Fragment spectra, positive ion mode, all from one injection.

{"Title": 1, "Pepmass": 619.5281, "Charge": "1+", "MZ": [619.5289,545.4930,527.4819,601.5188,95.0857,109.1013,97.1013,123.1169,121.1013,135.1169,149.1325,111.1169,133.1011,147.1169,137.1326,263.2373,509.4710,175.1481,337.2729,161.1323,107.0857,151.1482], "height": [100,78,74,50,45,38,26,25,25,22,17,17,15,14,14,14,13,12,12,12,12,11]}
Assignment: C39H71O5+; most likely C39H70O5 as [M+H]+. No structure assigned. (p = 0.85). Retention 3500 s.
Peak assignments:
m/z 95.0857 C7H11+
m/z 97.1013 C7H13+
m/z 107.0857 C8H11+
m/z 109.1013 C8H13+
m/z 111.1169 C8H15+
m/z 121.1013 C9H13+
m/z 123.1169 C9H15+
m/z 133.1011 C10H13+
m/z 135.1169 C10H15+
m/z 137.1326 C10H17+
m/z 147.1169 C11H15+
m/z 149.1325 C11H17+
m/z 151.1482 C11H19+
m/z 161.1323 C12H17+
m/z 175.1481 C13H19+
m/z 263.2373 C18H31O+
m/z 337.2729 C21H37O3+
m/z 509.4710 C36H61O+
m/z 527.4819 C36H63O2+ loss of C3H8O3
m/z 545.4930 C36H65O3+ loss of C3H6O2
m/z 601.5188 C39H69O4+ loss of H2O
m/z 619.5289 precursor

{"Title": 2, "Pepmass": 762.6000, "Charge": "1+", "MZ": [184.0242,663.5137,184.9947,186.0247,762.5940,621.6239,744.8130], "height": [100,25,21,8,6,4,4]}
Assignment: Tentatively the lipid PC 34:0 (C42H84NO8P, [M+H]+). A better scan would help confirm this. (p = 0.68). Retention 3501 s.
Peak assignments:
m/z 184.0242 C7H6NO5+
m/z 663.5137 C40H72O5P+ loss of C2H13NO3
m/z 762.5940 precursor

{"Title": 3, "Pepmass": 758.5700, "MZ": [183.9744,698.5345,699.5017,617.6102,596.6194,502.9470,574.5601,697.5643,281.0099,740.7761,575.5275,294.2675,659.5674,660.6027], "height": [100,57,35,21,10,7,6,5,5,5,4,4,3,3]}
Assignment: Ion formula probably C42H81NO8P+. A better scan would help confirm this. Some main peaks are unassigned, so the spectrum may be mixed. Retention 3504 s.

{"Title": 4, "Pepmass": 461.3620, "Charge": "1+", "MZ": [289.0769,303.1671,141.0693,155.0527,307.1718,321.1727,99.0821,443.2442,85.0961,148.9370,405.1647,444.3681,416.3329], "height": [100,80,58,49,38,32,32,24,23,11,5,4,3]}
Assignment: Ion formula probably C29H49O4+. A better scan would help confirm this. Some main peaks are unassigned, so the spectrum may be mixed. Retention 3513 s.

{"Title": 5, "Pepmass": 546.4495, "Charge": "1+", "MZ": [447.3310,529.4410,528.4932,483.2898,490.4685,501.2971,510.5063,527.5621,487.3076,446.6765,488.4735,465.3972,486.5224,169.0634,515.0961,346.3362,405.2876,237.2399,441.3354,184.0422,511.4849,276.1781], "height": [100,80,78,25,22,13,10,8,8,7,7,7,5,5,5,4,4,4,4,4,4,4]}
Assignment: Composition C34H60NO4+; not identified further. A better scan would help confirm this. Retention 3521 s.

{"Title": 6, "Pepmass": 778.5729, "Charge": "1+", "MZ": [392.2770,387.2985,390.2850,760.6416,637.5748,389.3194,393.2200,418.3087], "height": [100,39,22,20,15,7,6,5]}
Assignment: Ion formula probably C45H81NO7P+. Retention 3522 s.

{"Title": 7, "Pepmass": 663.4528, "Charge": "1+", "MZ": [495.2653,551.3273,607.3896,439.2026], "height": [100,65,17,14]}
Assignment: Likely Tris(2,4-di-tert-butylphenyl)phosphate, CC(C)(C)c1ccc(OP(=O)(Oc2ccc(C(C)(C)C)cc2C(C)(C)C)Oc2ccc(C(C)(C)C)cc2C(C)(C)C)c(C(C)(C)C)c1 (C42H63O4P, [M+H]+). Likely class: Organic phosphoric acids and derivatives. (p = 0.80). Retention 3526 s.
Possible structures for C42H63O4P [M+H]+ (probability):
Tris(2,4-di-tert-butylphenyl)phosphate, CC(C)(C)c1ccc(OP(=O)(Oc2ccc(C(C)(C)C)cc2C(C)(C)C)Oc2ccc(C(C)(C)C)cc2C(C)(C)C)c(C(C)(C)C)c1 0.80
tris(3,5-ditert-butylphenyl) phosphate, CC(C)(C)c1cc(OP(=O)(Oc2cc(C(C)(C)C)cc(C(C)(C)C)c2)Oc2cc(C(C)(C)C)cc(C(C)(C)C)c2)cc(C(C)(C)C)c1 0.04
other 0.16
Peak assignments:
m/z 439.2026 C26H32O4P+
m/z 495.2653 C30H40O4P+
m/z 551.3273 C34H48O4P+
m/z 607.3896 C38H56O4P+ loss of C4H8

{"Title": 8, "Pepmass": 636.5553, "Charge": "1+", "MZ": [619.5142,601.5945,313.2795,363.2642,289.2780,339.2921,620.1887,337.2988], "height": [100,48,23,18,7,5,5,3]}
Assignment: Ion formula probably C39H74NO5+. Retention 3528 s.

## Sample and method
Source: Mus musculus
Instrument: LTQ Orbitrap Velos
Treatment: mock infection (PBS)
Material: lung
Method: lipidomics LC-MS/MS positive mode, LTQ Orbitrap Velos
Time: 1 days
Project: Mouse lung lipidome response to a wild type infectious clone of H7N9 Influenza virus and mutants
Tags: omics, lipidomics, H7N9
